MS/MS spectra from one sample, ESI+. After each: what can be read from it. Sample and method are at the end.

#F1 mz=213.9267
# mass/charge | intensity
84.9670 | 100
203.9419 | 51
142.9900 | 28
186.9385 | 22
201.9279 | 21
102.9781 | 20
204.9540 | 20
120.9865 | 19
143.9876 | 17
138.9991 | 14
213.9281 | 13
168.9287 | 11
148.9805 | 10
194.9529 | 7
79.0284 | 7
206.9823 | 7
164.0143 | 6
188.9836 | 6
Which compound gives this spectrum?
Reads as inorganic or metal-containing ion. This scan alone may not settle the call. Confidence 0.77. Eluted at 1.8 min.

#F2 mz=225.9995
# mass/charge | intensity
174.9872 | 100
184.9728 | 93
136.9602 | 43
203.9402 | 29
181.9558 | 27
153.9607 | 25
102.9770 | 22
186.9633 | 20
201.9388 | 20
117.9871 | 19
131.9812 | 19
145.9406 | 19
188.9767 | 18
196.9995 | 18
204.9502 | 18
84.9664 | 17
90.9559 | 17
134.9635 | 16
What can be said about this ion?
Ranked ion formulas (unconfirmed): C9H8NO2S2+ 0.18. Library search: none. Eluted at 1.8 min.

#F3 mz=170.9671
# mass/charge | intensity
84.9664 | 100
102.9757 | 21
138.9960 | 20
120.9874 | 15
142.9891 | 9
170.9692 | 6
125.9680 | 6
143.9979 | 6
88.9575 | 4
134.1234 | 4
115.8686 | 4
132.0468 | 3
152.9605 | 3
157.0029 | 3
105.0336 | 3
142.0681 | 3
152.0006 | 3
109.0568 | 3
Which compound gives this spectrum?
Reads as inorganic or metal-containing ion. Confidence 0.80. Eluted at 1.8 min.

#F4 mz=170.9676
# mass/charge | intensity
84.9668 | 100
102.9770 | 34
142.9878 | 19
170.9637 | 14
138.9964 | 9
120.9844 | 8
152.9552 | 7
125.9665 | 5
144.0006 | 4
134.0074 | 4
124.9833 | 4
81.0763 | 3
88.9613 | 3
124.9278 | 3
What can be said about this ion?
Reads as inorganic or metal-containing ion. Confidence 0.80. Eluted at 1.8 min.

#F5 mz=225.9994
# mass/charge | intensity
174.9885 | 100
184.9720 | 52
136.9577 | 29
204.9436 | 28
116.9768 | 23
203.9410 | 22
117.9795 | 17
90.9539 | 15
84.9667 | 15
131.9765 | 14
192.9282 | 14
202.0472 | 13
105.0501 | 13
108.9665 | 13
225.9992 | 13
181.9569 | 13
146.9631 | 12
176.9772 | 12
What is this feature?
Ranked ion formulas (unconfirmed): C9H8NO2S2+ 0.21. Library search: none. Eluted at 1.8 min.

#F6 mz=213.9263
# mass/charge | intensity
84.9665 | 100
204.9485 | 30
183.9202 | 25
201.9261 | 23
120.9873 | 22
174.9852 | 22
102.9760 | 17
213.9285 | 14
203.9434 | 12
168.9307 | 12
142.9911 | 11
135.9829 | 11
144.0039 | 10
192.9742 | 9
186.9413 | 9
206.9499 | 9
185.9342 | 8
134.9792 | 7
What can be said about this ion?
Reads as inorganic or metal-containing ion. This scan alone may not settle the call. Confidence 0.78. Eluted at 1.8 min.

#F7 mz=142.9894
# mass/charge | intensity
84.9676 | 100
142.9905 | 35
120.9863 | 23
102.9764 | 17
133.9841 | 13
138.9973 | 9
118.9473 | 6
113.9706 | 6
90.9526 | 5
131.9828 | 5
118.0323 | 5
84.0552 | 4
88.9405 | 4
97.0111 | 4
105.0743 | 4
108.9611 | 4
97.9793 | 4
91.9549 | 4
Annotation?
Reads as inorganic or metal-containing ion. Confidence 0.80. Eluted at 1.8 min.

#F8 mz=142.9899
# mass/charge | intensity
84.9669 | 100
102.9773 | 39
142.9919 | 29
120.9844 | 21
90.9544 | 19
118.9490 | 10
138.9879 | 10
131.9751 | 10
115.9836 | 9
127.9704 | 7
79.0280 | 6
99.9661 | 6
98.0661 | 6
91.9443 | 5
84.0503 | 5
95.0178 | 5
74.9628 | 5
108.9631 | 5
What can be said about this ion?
Reads as inorganic or metal-containing ion. Confidence 0.80. Eluted at 1.9 min.

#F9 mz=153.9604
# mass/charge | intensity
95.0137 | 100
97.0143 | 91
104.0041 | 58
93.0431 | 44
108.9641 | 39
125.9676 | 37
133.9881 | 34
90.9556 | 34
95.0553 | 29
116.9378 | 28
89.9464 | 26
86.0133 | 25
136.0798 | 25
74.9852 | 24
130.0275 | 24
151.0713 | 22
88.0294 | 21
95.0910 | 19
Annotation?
No confident formula. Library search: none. Eluted at 1.9 min.

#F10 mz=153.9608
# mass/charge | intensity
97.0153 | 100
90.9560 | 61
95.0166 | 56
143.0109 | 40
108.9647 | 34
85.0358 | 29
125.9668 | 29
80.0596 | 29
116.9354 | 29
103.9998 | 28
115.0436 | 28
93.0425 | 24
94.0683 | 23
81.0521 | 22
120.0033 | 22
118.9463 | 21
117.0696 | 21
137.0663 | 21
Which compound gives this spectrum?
Neutral losses: CO to 125.9668. No confident formula. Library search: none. Eluted at 1.9 min.

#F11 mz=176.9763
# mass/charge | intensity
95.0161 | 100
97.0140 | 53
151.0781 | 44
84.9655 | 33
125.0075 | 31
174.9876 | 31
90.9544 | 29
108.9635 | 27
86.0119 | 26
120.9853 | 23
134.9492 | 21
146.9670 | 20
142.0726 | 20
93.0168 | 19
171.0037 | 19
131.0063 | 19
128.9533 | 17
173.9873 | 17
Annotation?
Neutral losses: CH2O to 146.9670. No confident formula. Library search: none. Eluted at 1.9 min.

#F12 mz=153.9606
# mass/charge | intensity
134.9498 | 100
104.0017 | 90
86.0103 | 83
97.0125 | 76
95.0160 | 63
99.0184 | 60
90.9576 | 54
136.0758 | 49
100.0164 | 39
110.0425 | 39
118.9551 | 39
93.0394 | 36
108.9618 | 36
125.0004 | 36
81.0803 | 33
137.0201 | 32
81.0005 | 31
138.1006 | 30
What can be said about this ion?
No confident formula. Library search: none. Eluted at 1.9 min.

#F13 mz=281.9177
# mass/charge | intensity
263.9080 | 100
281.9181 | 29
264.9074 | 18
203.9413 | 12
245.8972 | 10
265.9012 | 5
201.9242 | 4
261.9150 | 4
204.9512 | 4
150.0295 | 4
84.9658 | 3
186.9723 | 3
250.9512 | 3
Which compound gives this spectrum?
Neutral losses: H2O to 263.9080, 2 H2O to 245.8972. No confident formula. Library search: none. Eluted at 1.9 min.

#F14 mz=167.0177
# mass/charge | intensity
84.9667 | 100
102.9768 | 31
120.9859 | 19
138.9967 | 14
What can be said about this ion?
Reads as inorganic or metal-containing ion. Confidence 0.80. Eluted at 2.0 min.

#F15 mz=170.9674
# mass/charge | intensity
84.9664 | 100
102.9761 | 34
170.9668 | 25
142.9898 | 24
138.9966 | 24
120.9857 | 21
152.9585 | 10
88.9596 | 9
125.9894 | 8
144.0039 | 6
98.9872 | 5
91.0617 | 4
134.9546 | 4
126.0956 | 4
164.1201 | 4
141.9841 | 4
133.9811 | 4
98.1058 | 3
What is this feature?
Reads as inorganic or metal-containing ion. Confidence 0.80. Eluted at 2.0 min.

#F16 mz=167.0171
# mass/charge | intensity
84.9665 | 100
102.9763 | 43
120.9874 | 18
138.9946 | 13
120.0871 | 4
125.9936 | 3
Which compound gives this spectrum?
Reads as inorganic or metal-containing ion. Confidence 0.80. Eluted at 2.0 min.

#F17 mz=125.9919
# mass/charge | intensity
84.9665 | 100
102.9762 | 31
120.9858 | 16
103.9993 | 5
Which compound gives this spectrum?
Reads as inorganic or metal-containing ion. Confidence 0.80. Eluted at 2.0 min.

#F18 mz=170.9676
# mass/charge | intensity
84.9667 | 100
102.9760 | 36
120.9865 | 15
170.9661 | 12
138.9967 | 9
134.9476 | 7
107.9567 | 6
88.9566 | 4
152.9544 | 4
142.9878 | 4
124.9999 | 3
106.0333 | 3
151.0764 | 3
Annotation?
Reads as inorganic or metal-containing ion. Confidence 0.80. Eluted at 2.0 min.

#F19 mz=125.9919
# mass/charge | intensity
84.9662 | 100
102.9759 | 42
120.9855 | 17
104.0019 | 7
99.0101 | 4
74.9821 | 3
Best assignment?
Reads as inorganic or metal-containing ion. Confidence 0.80. Eluted at 2.0 min.

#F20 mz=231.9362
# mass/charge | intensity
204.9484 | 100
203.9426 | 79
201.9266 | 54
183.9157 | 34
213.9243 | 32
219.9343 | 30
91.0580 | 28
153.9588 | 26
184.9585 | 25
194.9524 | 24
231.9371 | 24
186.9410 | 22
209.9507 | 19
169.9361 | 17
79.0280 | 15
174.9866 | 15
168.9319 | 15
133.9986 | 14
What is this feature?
Neutral losses: CO to 203.9426, CH2O to 201.9266. No confident formula. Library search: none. Eluted at 2.0 min.

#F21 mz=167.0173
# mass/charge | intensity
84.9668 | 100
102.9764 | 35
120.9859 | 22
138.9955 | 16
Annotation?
Reads as inorganic or metal-containing ion. Confidence 0.80. Eluted at 2.0 min.

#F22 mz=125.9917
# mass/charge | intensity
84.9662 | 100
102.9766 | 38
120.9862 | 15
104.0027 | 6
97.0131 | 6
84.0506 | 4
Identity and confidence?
Reads as inorganic or metal-containing ion. Confidence 0.80. Eluted at 2.0 min.

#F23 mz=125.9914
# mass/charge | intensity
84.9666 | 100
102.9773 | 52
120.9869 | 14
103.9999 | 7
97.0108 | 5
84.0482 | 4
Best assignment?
Reads as inorganic or metal-containing ion. Confidence 0.80. Eluted at 2.0 min.

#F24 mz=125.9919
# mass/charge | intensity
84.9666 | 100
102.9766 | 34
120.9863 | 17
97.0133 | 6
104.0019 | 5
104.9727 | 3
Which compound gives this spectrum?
Reads as inorganic or metal-containing ion. Confidence 0.80. Eluted at 2.1 min.

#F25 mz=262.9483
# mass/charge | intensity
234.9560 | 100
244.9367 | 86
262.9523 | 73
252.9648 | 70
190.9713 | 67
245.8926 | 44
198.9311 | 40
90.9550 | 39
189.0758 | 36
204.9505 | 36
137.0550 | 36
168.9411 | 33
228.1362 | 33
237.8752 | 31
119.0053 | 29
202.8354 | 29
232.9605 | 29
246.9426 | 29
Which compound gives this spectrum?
Neutral losses: CO to 234.9560. No confident formula. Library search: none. Eluted at 2.1 min.

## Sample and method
MS platform: impact
Study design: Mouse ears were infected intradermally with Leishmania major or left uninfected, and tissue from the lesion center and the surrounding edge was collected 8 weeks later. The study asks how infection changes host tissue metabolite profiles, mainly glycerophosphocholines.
Run details: run type: blank; method: aqueous extract, LC-MS positive
Study: Leishmania major ear infection Apr 2017
